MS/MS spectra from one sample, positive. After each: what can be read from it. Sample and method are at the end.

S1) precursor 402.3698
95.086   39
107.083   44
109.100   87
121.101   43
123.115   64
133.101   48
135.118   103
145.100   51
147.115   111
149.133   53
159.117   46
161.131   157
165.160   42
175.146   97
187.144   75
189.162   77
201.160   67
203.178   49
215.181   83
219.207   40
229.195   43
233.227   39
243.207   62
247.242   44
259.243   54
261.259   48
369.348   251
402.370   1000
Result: C27H48NO+; most likely C27H47NO as [M+H]+. No structure assigned. Likely class: Steroids and steroid derivatives. This scan alone may not settle the call. (p = 0.76). RT 601 s.
Structure candidates for C27H47NO [M+H]+, most likely first: CC(C)CCCC(C)C1CCC2C3CC=C4CC(NO)CCC4(C)C3CCC12C 0.25 | CNC(C)CCCC(C)C1CCC2C3CC=C4CC(O)CCC4(C)C3CCC12C 0.06 | CC(C)CCCC(C)C1CCC2C3CC=C4CC(ON)CCC4(C)C3CCC12C 0.04 | CC(C)CCCC(C)C1CCC2C3CC(=NO)C4CCCCC4(C)C3CCC12C 0.03 | none of these 0.62
Peak formulas, by exact mass: 95.086 = C7H11+ | 109.100 = C8H13+ | 121.101 = C9H13+ | 123.115 = C9H15+ | 133.101 = C10H13+ | 145.100 = C11H13+ | 147.115 = C11H15+ | 149.133 = C11H17+ | 159.117 = C12H15+ | 161.131 = C12H17+ | 175.146 = C13H19+ | 189.162 = C14H21+ | 203.178 = C15H23+ | 229.195 = C17H25+ | 233.227 = C17H29+ | 243.207 = C18H27+ | 247.242 = C18H31+ | 259.243 = C19H31+ | 402.370 = C27H48NO+ (precursor)

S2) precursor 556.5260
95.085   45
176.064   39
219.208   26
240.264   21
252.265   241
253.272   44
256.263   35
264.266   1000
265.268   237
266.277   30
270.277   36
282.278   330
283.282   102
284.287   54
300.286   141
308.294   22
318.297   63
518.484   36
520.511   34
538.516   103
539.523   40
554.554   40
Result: Tentatively the lipid Cer 34:0;O3 (C34H69NO4, [M+H]+). (p = 0.58). RT 608 s.
Peak formulas, by exact mass: 95.085 = C7H11+ | 252.265 = C17H34N+ | 264.266 = C18H34N+ | 282.278 = C18H36NO+ | 300.286 = C18H38NO2+ | 318.297 = C18H40NO3+ | 538.516 = C34H68NO3+

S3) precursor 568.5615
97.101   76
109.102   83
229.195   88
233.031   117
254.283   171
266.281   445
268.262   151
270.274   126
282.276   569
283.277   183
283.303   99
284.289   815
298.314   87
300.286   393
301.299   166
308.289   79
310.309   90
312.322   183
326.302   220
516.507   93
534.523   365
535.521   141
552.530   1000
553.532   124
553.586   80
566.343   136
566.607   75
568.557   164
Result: Composition C36H74NO3+; not identified further. Likely class: Sphingolipids. (p = 0.99). RT 612 s.
Peak formulas, by exact mass: 97.101 = C7H13+ | 229.195 = C17H25+ | 254.283 = C17H36N+ | 266.281 = C18H36N+ | 268.262 = C17H34NO+ | 282.276 = C18H36NO+ | 300.286 = C18H38NO2+ | 310.309 = C20H40NO+ | 326.302 = C20H40NO2+ | 516.507 = C35H66NO+ | 534.523 = C35H68NO2+ | 552.530 = C35H70NO3+ | 568.557 = C36H74NO3+ (precursor)

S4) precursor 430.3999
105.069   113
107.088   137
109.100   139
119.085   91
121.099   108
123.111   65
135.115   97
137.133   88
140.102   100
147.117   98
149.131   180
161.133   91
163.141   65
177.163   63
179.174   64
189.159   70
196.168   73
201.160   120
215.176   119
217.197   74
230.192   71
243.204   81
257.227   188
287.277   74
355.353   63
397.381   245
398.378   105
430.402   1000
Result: Tentative composition C29H52NO+. This scan alone may not settle the call. RT 631 s.

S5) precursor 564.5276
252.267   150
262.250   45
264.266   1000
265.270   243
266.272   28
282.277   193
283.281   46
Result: C36H70NO3+; most likely C36H69NO3 as [M+H]+. No structure assigned. Likely class: Sphingolipids. (p = 0.98). RT 631 s.
Peak formulas, by exact mass: 252.267 = C17H34N+ | 262.250 = C18H32N+ | 264.266 = C18H34N+ | 282.277 = C18H36NO+

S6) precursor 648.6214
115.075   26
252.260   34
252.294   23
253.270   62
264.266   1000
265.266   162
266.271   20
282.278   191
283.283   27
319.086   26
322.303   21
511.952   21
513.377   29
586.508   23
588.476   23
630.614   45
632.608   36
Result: Tentatively the lipid Cer 42:2;O2 (C42H81NO3, [M+H]+). (p = 0.60). RT 636 s.
Peak formulas, by exact mass: 264.266 = C18H34N+ | 282.278 = C18H36NO+ | 630.614 = C42H80NO2+

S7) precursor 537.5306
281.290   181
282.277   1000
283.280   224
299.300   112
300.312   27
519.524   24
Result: C34H69N2O2+; most likely C34H68N2O2 as [M+H]+. No structure assigned. This scan alone may not settle the call. (p = 0.93). RT 670 s.
Structure candidates for C34H68N2O2 [M+H]+, most likely first: N-[2-(hexadecanoylamino)ethyl]hexadecanamide, CCCCCCCCCCCCCCCC(=O)NCCNC(=O)CCCCCCCCCCCCCCC 0.45 | none of these 0.55
Peak formulas, by exact mass: 282.277 = C18H36NO+

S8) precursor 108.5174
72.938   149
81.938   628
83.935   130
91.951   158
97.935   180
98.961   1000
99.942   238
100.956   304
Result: Likely inorganic or metal-containing ion. (p = 0.80). RT 733 s.

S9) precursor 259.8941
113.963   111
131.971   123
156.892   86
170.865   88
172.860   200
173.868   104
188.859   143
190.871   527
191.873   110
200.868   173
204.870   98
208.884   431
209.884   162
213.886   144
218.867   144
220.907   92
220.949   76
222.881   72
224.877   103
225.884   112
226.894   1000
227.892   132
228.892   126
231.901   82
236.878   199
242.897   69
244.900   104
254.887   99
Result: Likely inorganic or metal-containing ion. (p = 0.80). RT 735 s.

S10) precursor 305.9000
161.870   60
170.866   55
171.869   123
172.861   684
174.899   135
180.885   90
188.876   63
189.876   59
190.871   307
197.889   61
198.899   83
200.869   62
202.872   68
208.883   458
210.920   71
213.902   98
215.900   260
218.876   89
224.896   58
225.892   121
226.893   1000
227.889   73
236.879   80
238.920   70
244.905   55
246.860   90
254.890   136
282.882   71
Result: Likely inorganic or metal-containing ion. (p = 0.80). RT 739 s.

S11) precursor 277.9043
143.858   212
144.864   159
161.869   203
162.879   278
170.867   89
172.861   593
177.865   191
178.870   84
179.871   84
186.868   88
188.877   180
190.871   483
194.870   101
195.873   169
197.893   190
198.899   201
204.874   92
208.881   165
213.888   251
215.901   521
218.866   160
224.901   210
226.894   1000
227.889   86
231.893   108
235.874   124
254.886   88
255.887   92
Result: Likely inorganic or metal-containing ion. (p = 0.80). RT 742 s.

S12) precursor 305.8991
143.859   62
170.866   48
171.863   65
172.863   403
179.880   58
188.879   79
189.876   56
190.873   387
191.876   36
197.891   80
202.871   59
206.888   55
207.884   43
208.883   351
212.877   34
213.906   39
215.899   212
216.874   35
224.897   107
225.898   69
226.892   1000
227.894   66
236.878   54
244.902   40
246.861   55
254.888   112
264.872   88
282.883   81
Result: Likely inorganic or metal-containing ion. (p = 0.80). RT 745 s.

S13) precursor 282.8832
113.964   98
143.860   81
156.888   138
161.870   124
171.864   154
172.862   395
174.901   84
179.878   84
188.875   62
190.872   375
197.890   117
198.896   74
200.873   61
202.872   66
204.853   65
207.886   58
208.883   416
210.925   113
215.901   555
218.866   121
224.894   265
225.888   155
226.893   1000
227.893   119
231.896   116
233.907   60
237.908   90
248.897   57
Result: Likely inorganic or metal-containing ion. (p = 0.80). RT 745 s.

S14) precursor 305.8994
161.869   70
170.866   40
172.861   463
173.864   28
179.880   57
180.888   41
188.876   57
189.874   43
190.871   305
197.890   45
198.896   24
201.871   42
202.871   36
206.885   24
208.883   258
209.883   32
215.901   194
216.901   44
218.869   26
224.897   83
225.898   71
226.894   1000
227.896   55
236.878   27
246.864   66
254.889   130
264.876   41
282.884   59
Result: Likely inorganic or metal-containing ion. (p = 0.80). RT 746 s.

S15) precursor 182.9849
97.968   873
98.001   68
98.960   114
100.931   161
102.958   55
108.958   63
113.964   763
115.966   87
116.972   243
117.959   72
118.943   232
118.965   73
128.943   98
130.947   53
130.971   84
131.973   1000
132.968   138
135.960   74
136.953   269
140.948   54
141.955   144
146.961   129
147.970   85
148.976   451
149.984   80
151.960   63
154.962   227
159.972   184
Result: Likely inorganic or metal-containing ion. (p = 0.80). RT 749 s.

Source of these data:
Source: Mus musculus
Acquired on: impact
Run details: health: healthy; material: caecum tissue; extract: methanol-water (1:1); method: C18 RP-UHPLC, Bruker Maxis Impact, positive ESI
Study: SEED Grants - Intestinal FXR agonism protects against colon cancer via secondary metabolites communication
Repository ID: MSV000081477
